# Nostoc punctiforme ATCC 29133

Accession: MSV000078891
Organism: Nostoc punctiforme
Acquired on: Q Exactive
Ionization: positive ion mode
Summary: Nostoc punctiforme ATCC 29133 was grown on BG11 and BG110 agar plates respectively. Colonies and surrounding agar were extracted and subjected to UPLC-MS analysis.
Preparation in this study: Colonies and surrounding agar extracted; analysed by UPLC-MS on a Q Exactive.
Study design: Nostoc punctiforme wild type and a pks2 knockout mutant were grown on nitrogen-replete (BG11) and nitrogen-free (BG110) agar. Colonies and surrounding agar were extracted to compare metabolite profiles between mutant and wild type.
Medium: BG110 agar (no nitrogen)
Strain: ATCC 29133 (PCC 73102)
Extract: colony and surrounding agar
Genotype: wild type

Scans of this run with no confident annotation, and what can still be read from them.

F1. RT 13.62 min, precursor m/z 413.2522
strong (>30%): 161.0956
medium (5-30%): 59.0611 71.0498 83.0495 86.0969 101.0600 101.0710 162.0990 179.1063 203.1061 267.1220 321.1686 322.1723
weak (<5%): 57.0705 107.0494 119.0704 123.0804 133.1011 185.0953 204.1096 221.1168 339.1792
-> Small ions: 101.0710 C4H9N2O+, 101.0600 C5H9O2+, 86.0969 C5H12N+, 83.0495 C5H7O+, 71.0498 C4H7O+, 59.0611 C2H7N2+.

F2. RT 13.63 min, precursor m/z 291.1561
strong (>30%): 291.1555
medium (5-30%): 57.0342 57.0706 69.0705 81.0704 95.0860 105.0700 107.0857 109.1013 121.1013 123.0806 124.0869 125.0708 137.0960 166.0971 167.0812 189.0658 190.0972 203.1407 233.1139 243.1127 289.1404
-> Small ions: 124.0869 C6H10N3+, 123.0806 C8H11O+, 121.1013 C9H13+, 109.1013 C8H13+, 107.0857 C8H11+, 105.0700 C8H9+, 95.0860 C7H11+, 81.0704 C6H9+, 69.0705 C5H9+, 57.0706 C4H9+, 57.0342 C3H5O+.

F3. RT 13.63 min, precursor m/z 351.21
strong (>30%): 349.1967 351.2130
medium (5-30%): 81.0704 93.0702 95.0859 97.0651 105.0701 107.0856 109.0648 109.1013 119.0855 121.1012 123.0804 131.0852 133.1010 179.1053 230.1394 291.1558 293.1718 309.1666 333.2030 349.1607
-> Small ions: 133.1010 C10H13+, 131.0852 C10H11+, 121.1012 C9H13+, 119.0855 C9H11+, 109.1013 C8H13+, 107.0856 C8H11+, 105.0701 C8H9+, 97.0651 C6H9O+, 95.0859 C7H11+, 93.0702 C7H9+, 81.0704 C6H9+.

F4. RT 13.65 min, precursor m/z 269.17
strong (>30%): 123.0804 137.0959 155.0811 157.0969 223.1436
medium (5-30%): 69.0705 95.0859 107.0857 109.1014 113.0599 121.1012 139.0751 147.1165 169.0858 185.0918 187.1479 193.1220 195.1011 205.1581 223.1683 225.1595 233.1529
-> Small ions: 121.1012 C9H13+, 109.1014 C8H13+, 107.0857 C8H11+, 95.0859 C7H11+, 69.0705 C5H9+.

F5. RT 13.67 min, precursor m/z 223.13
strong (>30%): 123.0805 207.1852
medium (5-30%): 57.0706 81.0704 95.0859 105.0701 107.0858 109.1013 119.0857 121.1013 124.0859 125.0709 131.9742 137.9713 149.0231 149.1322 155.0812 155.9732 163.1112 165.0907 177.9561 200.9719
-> Small ions: 109.1013 C8H13+, 95.0859 C7H11+, 81.0704 C6H9+, 57.0706 C4H9+.

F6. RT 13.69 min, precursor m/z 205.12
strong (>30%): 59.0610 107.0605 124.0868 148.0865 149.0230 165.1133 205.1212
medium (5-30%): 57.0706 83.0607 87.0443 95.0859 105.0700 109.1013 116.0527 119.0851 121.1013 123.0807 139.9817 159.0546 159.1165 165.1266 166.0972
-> Small ions: 166.0972 C8H12N3O+, 124.0868 C6H10N3+, 123.0807 C8H11O+, 121.1013 C9H13+, 119.0851 C9H11+, 109.1013 C8H13+, 95.0859 C7H11+, 87.0443 C4H7O2+, 83.0607 C4H7N2+, 59.0610 C2H7N2+, 57.0706 C4H9+.

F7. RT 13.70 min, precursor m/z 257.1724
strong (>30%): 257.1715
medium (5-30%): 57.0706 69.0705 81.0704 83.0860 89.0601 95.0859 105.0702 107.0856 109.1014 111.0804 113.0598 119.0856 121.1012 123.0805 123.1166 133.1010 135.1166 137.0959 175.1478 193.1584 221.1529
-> Small ions: 89.0601 C4H9O2+, 57.0706 C4H9+. Possible markers: 89.0601 (polyethylene glycol unit).

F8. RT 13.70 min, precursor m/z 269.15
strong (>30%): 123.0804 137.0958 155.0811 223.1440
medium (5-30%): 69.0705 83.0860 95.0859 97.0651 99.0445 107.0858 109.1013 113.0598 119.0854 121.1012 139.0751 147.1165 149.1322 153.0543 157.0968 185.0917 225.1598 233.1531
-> Small ions: 149.1322 C11H17+, 147.1165 C11H15+, 121.1012 C9H13+, 119.0854 C9H11+, 113.0598 C6H9O2+, 109.1013 C8H13+, 107.0858 C8H11+, 99.0445 C5H7O2+, 97.0651 C6H9O+, 95.0859 C7H11+, 83.0860 C6H11+, 69.0705 C5H9+.
